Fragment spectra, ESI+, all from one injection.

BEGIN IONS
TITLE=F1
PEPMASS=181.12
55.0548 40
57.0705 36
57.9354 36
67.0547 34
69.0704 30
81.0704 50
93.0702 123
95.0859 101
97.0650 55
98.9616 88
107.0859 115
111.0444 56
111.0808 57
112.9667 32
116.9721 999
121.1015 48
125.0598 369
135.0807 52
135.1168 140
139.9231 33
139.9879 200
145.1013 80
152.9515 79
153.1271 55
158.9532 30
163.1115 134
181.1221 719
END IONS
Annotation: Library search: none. No formula scored well. By mass alone: 135.0807 C9H11O+, 111.0808 C7H11O+, 107.0859 C8H11+. RT = 366 s

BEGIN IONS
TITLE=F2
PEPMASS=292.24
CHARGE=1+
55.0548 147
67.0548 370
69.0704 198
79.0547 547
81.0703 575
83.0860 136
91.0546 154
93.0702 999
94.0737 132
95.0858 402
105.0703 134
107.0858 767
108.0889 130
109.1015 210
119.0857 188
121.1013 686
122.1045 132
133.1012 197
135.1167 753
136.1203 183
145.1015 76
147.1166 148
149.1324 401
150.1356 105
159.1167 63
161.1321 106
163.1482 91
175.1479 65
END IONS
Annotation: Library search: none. No formula scored well. By mass alone: 163.1482 C12H19+, 149.1324 C11H17+, 119.0857 C9H11+, 109.1015 C8H13+, 107.0858 C8H11+, 105.0703 C8H9+, 95.0858 C7H11+, 93.0702 C7H9+, 91.0546 C7H7+, 83.0860 C6H11+, 81.0703 C6H9+, 79.0547 C6H7+, 69.0704 C5H9+, 67.0548 C5H7+. Possible markers: 91.0546 (benzyl or tropylium). RT = 378 s

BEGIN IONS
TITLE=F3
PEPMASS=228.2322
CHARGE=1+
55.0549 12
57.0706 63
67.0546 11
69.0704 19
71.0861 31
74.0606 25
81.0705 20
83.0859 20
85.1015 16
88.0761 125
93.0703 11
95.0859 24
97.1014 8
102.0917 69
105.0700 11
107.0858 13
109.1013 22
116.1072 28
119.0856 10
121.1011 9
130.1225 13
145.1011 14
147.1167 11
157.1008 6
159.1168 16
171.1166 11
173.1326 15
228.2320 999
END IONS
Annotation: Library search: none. No formula scored well. By mass alone: 130.1225 C7H16NO+, 116.1072 C6H14NO+, 102.0917 C5H12NO+, 97.1014 C7H13+, 88.0761 C4H10NO+, 85.1015 C6H13+, 83.0859 C6H11+, 74.0606 C3H8NO+, 69.0704 C5H9+. RT = 378 s

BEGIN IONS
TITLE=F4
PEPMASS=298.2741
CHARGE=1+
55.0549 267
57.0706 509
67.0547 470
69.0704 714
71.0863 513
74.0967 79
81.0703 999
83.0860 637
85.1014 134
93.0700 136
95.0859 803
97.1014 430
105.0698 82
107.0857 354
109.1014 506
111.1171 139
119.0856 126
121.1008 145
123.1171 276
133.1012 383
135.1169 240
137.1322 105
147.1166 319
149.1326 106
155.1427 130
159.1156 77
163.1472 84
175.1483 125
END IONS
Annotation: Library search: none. No formula scored well. By mass alone: 137.1322 C10H17+, 111.1171 C8H15+, 109.1014 C8H13+, 97.1014 C7H13+, 95.0859 C7H11+, 93.0700 C7H9+, 85.1014 C6H13+, 83.0860 C6H11+, 81.0703 C6H9+, 74.0967 C4H12N+, 69.0704 C5H9+, 67.0547 C5H7+. RT = 369 s

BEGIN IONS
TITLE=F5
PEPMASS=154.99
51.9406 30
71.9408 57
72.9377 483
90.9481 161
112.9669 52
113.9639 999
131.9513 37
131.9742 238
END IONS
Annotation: Reads as inorganic or metal-containing ion. Confidence 0.80. RT = 367 s

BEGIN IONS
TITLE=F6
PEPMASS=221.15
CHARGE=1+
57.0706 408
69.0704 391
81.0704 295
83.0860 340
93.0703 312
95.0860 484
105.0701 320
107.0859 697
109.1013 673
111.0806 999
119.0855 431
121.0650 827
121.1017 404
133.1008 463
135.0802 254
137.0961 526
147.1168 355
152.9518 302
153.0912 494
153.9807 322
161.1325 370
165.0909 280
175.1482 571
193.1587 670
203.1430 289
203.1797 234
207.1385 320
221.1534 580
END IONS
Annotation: Possibly a dimer of the ion at 111.0806. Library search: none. No formula scored well. By mass alone: 111.0806 C7H11O+, 109.1013 C8H13+, 95.0860 C7H11+, 83.0860 C6H11+, 81.0704 C6H9+, 69.0704 C5H9+. RT = 381 s

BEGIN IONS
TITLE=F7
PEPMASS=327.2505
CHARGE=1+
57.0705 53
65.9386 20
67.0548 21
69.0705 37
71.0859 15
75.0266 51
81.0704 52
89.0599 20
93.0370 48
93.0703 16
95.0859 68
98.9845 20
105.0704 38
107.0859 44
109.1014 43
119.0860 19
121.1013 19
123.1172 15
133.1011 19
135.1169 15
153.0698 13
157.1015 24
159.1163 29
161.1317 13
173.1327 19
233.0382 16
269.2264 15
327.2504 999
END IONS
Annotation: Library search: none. No formula scored well. By mass alone: 119.0860 C9H11+, 109.1014 C8H13+, 107.0859 C8H11+, 105.0704 C8H9+, 95.0859 C7H11+, 93.0703 C7H9+, 89.0599 C4H9O2+, 81.0704 C6H9+, 71.0859 C5H11+, 67.0548 C5H7+. Possible markers: 89.0599 (polyethylene glycol unit). RT = 379 s

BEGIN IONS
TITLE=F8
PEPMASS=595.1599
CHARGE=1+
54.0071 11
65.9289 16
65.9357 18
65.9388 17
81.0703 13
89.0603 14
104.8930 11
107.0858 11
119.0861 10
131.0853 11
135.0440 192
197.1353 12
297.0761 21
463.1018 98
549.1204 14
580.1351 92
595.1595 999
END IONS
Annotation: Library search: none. No formula scored well. By mass alone: 131.0853 C10H11+, 119.0861 C9H11+, 107.0858 C8H11+, 89.0603 C4H9O2+, 81.0703 C6H9+. RT = 367 s

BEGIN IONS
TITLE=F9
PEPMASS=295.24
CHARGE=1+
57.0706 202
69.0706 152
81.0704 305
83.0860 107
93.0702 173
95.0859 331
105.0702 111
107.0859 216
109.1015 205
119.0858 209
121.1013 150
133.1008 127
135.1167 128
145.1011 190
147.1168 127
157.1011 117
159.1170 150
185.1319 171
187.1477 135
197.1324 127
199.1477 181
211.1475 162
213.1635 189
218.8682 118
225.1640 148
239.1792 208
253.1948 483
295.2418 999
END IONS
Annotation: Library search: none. No formula scored well. By mass alone: 157.1011 C12H13+, 119.0858 C9H11+, 109.1015 C8H13+, 107.0859 C8H11+, 105.0702 C8H9+, 95.0859 C7H11+, 93.0702 C7H9+, 83.0860 C6H11+, 81.0704 C6H9+. RT = 377 s

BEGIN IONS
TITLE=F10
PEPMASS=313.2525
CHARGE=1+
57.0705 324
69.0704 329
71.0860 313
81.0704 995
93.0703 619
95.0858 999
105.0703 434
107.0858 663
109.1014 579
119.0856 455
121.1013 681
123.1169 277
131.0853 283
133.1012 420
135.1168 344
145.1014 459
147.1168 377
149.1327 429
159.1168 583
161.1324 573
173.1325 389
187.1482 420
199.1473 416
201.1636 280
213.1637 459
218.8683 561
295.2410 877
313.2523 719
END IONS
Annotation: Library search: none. No formula scored well. By mass alone: 173.1325 C13H17+, 161.1324 C12H17+, 149.1327 C11H17+, 131.0853 C10H11+, 119.0856 C9H11+, 109.1014 C8H13+, 107.0858 C8H11+, 105.0703 C8H9+, 95.0858 C7H11+, 93.0703 C7H9+, 81.0704 C6H9+, 71.0860 C5H11+, 69.0704 C5H9+. RT = 380 s

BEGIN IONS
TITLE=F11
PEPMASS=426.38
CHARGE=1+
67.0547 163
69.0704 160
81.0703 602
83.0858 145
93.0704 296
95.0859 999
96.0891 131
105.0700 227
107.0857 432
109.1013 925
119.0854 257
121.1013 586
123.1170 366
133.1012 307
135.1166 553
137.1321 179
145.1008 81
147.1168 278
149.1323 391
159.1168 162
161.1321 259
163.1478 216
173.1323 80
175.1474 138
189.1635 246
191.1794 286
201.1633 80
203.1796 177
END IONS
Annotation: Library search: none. No formula scored well. By mass alone: 173.1323 C13H17+, 149.1323 C11H17+, 119.0854 C9H11+, 109.1013 C8H13+, 107.0857 C8H11+, 105.0700 C8H9+, 95.0859 C7H11+, 93.0704 C7H9+, 83.0858 C6H11+, 81.0703 C6H9+, 69.0704 C5H9+, 67.0547 C5H7+. RT = 367 s

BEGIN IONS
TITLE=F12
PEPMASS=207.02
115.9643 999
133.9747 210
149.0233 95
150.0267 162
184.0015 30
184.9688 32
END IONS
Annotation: Reads as inorganic or metal-containing ion. A better scan would help confirm this. Confidence 0.78. RT = 366 s

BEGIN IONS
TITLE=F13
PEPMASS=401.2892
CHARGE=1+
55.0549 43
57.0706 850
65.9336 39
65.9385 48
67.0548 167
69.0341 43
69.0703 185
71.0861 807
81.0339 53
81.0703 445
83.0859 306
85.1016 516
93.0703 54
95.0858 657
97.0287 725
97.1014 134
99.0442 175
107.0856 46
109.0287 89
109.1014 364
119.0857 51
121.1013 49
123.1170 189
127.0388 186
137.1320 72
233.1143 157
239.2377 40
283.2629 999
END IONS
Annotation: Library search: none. No formula scored well. By mass alone: 127.0388 C6H7O3+, 119.0857 C9H11+, 109.1014 C8H13+, 109.0287 C6H5O2+, 99.0442 C5H7O2+, 97.1014 C7H13+, 97.0287 C5H5O2+, 95.0858 C7H11+, 93.0703 C7H9+, 85.1016 C6H13+, 83.0859 C6H11+, 81.0703 C6H9+, 81.0339 C5H5O+, 71.0861 C5H11+, 69.0703 C5H9+. RT = 375 s

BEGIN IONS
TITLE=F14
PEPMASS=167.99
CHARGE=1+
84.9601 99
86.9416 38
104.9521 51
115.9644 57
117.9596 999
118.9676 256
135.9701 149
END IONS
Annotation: Reads as inorganic or metal-containing ion. Confidence 0.80. RT = 369 s

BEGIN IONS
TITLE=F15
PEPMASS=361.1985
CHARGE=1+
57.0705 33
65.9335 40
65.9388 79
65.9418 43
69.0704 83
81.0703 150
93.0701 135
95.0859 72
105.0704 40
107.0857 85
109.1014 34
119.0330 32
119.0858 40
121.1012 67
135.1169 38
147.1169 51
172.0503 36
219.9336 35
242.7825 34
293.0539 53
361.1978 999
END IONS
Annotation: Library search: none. No formula scored well. By mass alone: 172.0503 C9H6N3O+, 119.0858 C9H11+, 109.1014 C8H13+, 107.0857 C8H11+, 105.0704 C8H9+, 95.0859 C7H11+, 93.0701 C7H9+, 81.0703 C6H9+, 69.0704 C5H9+. RT = 368 s

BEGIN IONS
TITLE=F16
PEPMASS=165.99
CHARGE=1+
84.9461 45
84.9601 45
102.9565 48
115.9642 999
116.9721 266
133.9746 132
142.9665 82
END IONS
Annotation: Reads as inorganic or metal-containing ion. Confidence 0.80. RT = 373 s

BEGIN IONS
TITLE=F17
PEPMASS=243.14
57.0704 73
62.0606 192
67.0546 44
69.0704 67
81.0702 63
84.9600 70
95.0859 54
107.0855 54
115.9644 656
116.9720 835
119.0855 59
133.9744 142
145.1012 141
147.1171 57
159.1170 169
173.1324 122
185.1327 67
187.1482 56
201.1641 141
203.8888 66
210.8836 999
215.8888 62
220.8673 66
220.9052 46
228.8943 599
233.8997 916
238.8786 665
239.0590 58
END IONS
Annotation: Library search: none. No formula scored well. By mass alone: 107.0855 C8H11+, 95.0859 C7H11+, 81.0702 C6H9+, 69.0704 C5H9+, 57.0704 C4H9+. RT = 367 s

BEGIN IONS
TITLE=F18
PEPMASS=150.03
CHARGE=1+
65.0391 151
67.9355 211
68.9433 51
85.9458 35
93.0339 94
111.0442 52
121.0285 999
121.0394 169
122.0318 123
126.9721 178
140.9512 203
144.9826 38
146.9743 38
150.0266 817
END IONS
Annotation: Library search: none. No formula scored well. By mass alone: 111.0442 C6H7O2+, 93.0339 C6H5O+. RT = 366 s

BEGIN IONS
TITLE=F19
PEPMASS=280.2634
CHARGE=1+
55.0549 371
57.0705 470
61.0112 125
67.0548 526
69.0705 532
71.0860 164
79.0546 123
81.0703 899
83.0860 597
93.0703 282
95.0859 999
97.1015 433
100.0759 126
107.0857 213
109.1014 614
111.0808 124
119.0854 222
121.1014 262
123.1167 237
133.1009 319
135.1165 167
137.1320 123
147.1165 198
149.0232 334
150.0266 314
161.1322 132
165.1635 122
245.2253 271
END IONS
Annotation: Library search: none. No formula scored well. By mass alone: 165.1635 C12H21+, 111.0808 C7H11O+, 109.1014 C8H13+, 107.0857 C8H11+, 100.0759 C5H10NO+, 97.1015 C7H13+, 95.0859 C7H11+, 93.0703 C7H9+, 83.0860 C6H11+, 81.0703 C6H9+, 79.0546 C6H7+, 71.0860 C5H11+, 67.0548 C5H7+. RT = 368 s

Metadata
Sample origin: Euphorbiaceae
Mass spectrometer: Q-Exactive Plus
Preparation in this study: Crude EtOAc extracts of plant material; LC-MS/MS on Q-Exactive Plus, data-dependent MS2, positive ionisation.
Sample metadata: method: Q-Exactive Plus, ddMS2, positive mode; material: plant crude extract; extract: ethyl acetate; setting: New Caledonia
Project: New Caledonian Euphorbiaceae part2
MassIVE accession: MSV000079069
